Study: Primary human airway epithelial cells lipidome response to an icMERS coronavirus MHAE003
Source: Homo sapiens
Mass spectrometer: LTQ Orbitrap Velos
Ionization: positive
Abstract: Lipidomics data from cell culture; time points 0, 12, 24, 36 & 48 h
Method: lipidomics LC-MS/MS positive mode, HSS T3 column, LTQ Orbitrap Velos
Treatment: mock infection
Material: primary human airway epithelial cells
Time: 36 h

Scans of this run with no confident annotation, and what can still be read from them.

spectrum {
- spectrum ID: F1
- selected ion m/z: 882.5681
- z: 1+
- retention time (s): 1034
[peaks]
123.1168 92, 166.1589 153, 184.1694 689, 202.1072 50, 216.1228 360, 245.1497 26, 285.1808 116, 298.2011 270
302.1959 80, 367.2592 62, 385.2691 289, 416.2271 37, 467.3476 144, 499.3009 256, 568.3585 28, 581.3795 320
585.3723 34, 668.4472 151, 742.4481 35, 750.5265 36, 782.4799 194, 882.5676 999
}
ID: Fragments with one fitting formula: 166.1589 C11H20N+, 123.1168 C9H15+. No formula scored well. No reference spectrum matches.

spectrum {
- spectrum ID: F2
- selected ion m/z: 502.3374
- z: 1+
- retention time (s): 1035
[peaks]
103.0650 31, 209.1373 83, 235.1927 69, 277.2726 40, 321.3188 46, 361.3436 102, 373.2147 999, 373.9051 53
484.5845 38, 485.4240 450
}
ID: The ion is C26H48NO8+. This scan alone may not settle the call. Much of the strong signal is not assigned to this ion.

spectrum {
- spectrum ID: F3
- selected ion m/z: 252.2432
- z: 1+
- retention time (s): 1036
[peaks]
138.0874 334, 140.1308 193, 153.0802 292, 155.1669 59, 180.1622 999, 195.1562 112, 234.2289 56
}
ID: Ion C15H30N3+, likely [M+H]+ of C15H29N3; structure open. This scan alone may not settle the call. Estimated probability 0.91.

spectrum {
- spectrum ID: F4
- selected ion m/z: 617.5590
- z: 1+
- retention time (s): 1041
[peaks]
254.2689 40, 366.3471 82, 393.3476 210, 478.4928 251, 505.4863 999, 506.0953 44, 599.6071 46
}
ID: Reads as inorganic or metal-containing ion. This scan alone may not settle the call. Estimated probability 0.78.

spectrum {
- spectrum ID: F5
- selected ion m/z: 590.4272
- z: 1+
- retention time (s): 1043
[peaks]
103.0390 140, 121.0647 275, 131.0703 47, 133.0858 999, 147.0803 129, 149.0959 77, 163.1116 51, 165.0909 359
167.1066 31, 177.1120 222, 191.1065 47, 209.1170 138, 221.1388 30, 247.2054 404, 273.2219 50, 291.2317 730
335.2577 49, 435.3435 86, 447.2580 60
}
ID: Tentatively CCCCCCCCCc1ccc(OCCOCCOCCOCCOCCOCCOCCOCCO)cc1 or a related isomer (C31H56O9, [M+NH4]+). Estimated probability 0.52.
Ranked candidates for C31H56O9 [M+NH4]+: 0.32 CCCCCCCCCc1ccc(OCCOCCOCCOCCOCCOCCOCCOCCO)cc1; 0.06 CCCCCCC(C)(C)c1ccc(OCCOCCOCCOCCOCCOCCOCCOCCO)cc1; 0.04 CCC(C)CCC(CC)c1ccc(OCCOCCOCCOCCOCCOCCOCCOCCO)cc1; 0.04 CCCCC(CCCC)c1ccc(OCCOCCOCCOCCOCCOCCOCCOCCO)cc1; 0.03 CCCCCC(C)(CC)c1ccc(OCCOCCOCCOCCOCCOCCOCCOCCO)cc1; 0.51 none of these
Peaks: 103.0390 C4H7O3+; 121.0647 C8H9O+; 131.0703 C6H11O3+; 147.0803 C10H11O+; 149.0959 C10H13O+; 163.1116 C11H15O+; 165.0909 C10H13O2+; 191.1065 C12H15O2+; 209.1170 C12H17O3+; 247.2054 C17H27O+; 273.2219 C19H29O+; 291.2317 C19H31O2+; 447.2580 C22H39O9+

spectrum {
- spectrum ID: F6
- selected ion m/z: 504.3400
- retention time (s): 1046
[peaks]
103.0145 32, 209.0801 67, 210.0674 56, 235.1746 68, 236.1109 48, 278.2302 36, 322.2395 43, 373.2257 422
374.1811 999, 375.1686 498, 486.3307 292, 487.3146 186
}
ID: Losses from the precursor: NH3 to 487.3146, H2O to 486.3307. No formula scored well. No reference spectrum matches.

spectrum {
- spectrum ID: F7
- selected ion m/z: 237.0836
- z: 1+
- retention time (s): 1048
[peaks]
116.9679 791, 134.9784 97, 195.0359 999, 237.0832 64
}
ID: Reads as calcium adduct ion (CaC8H21O3S+). Estimated probability 0.93.

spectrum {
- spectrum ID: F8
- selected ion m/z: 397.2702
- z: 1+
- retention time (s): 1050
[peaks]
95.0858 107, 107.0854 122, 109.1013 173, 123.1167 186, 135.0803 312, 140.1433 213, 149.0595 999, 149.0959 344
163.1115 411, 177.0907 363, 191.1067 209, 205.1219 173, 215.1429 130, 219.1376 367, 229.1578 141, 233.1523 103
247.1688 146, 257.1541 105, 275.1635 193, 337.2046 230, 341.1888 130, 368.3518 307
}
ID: Fragments with one fitting formula: 140.1433 C9H18N+, 123.1167 C9H15+, 109.1013 C8H13+, 107.0854 C8H11+, 95.0858 C7H11+. No formula scored well. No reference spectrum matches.

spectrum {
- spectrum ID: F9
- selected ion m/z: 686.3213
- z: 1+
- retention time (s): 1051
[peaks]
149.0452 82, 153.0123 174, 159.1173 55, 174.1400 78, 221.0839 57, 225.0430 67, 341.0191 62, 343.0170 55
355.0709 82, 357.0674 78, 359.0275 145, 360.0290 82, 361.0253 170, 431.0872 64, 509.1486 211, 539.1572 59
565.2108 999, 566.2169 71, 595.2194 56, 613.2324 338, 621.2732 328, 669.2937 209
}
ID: Losses from the precursor: NH3 to 669.2937. Fragments with one fitting formula: 159.1173 C12H15+. No formula scored well. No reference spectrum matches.

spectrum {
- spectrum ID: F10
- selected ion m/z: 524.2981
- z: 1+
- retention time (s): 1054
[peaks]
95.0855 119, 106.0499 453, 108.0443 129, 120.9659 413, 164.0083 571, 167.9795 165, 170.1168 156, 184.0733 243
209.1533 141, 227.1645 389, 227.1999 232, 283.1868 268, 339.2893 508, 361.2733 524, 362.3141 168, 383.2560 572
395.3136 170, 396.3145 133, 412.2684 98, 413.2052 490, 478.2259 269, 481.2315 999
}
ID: Best ion formula, uncertain: C24H47NO9P+. This scan alone may not settle the call.

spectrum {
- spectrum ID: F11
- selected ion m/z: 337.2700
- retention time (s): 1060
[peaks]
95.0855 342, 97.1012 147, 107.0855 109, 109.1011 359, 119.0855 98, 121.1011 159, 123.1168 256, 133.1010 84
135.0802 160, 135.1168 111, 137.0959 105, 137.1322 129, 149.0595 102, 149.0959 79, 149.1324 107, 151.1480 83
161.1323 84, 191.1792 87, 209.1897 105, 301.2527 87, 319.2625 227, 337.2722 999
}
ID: Fragments with one fitting formula: 137.1322 C10H17+, 135.1168 C10H15+, 133.1010 C10H13+, 123.1168 C9H15+, 121.1011 C9H13+, 119.0855 C9H11+, 109.1011 C8H13+, 107.0855 C8H11+, 97.1012 C7H13+, 95.0855 C7H11+. Candidate ion formulas, none certain: C19H38NaO3+ (score 0.12, explains 92%). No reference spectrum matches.

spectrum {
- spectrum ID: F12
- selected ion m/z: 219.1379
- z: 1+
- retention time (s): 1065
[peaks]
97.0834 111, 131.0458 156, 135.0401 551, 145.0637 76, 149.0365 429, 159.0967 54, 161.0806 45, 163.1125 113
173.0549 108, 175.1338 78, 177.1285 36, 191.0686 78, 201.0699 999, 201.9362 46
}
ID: The ion is C14H19O2+. This scan alone may not settle the call. Much of the strong signal is not assigned to this ion.

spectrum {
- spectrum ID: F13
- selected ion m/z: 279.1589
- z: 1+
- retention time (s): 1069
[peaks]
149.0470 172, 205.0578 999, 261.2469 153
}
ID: The ion is C16H23O4+. This scan alone may not settle the call. Much of the strong signal is not assigned to this ion.

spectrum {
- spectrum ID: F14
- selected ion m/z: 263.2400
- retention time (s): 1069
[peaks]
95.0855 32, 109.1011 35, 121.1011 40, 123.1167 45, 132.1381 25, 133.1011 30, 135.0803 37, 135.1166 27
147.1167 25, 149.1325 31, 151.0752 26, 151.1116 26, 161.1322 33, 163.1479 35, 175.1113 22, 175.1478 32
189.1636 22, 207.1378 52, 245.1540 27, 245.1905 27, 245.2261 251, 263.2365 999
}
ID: No formula scored well. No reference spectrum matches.

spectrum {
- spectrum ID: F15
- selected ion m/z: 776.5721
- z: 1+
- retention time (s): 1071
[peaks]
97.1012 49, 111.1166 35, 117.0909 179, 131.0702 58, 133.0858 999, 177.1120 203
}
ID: Tentatively CCCCCCCCCCCCOCCOCCOCCOCCOCCOCCOCCOCCOCCOCCOCCOCCOCCO or a related isomer (C38H78O14, [M+NH4]+). Likely class: Organooxygen compounds. Estimated probability 0.57.
Ranked candidates for C38H78O14 [M+NH4]+: 0.57 CCCCCCCCCCCCOCCOCCOCCOCCOCCOCCOCCOCCOCCOCCOCCOCCOCCO; 0.43 none of these
Peaks: 97.1012 C7H13+; 117.0909 C6H13O2+; 131.0702 C6H11O3+; 133.0858 C6H13O3+; 177.1120 C8H17O4+

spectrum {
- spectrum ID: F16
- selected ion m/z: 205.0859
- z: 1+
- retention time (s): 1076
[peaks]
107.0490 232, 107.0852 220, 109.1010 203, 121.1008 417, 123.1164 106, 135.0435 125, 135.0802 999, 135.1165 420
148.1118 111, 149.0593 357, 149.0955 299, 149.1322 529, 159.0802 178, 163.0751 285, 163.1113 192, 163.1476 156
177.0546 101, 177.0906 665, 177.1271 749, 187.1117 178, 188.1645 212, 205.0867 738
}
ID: Best ion formula, uncertain: C12H13O3+. Estimated probability 0.71.
Peaks: 107.0490 C7H7O+ (C5H6O2 lost); 107.0852 C8H11+ (C4H2O3 lost); 121.1008 C9H13+ (C3O3 lost); 135.0435 C8H7O2+ (C4H6O lost); 135.0802 C9H11O+ (C3H2O2 lost); 149.0593 C9H9O2+ (C3H4O lost); 149.0955 C10H13O+ (C2O2 lost); 159.0802 C11H11O+ (CH2O2 lost); 163.0751 C10H11O2+ (C2H2O lost); 177.0546 C10H9O3+ (C2H4 lost); 177.0906 C11H13O2+ (CO lost); 205.0867 C12H13O3+ (precursor)

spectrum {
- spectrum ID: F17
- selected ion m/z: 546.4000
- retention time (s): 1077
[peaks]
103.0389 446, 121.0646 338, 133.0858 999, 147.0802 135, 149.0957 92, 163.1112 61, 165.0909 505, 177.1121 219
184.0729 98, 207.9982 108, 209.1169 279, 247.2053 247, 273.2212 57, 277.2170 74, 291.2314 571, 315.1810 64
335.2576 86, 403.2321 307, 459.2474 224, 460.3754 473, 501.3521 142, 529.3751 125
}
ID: Ion C29H56NO8+, likely [M+NH4]+ of C29H52O8; structure open. Estimated probability 0.86.
Ranked candidates for C29H52O8 [M+NH4]+: 0.20 CCCCCCCCCc1ccc(OCCOCCOCCOCCOCCOCCOCCO)cc1; 0.07 CCCCCCC(C)(C)c1ccc(OCCOCCOCCOCCOCCOCCOCCO)cc1; 0.73 none of these
Peaks: 103.0389 C4H7O3+; 121.0646 C8H9O+; 147.0802 C10H11O+; 149.0957 C10H13O+; 163.1112 C11H15O+; 165.0909 C10H13O2+; 209.1169 C12H17O3+; 247.2053 C17H27O+; 273.2212 C19H29O+; 277.2170 C18H29O2+; 291.2314 C19H31O2+; 315.1810 C16H27O6+; 403.2321 C20H35O8+; 529.3751 C29H53O8+ (NH3 lost)

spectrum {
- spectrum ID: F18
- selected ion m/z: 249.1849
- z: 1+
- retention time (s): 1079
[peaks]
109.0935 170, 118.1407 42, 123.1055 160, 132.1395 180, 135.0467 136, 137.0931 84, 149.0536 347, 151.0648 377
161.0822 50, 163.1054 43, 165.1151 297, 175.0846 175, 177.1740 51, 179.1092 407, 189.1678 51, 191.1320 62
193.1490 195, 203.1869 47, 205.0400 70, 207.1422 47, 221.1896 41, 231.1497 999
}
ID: Best ion formula, uncertain: C16H25O2+. This scan alone may not settle the call. Much of the strong signal is not assigned to this ion.

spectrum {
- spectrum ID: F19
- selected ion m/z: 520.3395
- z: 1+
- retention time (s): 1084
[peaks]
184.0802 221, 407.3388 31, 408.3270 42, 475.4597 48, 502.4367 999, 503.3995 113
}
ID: The ion is C26H51NO7P+. This scan alone may not settle the call. Much of the strong signal is not assigned to this ion.

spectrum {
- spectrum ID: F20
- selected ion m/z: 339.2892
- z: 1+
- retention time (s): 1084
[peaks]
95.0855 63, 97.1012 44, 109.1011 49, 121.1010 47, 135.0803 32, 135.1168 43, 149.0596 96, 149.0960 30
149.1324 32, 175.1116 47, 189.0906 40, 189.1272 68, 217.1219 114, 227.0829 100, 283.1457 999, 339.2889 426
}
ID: Best ion formula, uncertain: C21H39O3+. Much of the strong signal is not assigned to this ion.

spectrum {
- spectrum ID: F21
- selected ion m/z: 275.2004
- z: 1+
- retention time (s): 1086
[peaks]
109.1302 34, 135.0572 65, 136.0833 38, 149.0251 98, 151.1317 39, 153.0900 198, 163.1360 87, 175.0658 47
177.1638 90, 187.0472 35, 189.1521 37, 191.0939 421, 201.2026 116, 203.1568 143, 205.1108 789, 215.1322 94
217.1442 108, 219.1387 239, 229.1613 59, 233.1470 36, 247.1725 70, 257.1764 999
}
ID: Best ion formula, uncertain: C18H27O2+. This scan alone may not settle the call. Much of the strong signal is not assigned to this ion.

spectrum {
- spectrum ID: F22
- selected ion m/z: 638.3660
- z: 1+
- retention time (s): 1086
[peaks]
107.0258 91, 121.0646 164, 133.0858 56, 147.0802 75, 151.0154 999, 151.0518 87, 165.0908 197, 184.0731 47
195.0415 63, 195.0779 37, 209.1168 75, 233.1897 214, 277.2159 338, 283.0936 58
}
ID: Candidate ion formulas, none certain: C30H57NO11P+ (score 0.36, explains 100%). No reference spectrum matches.
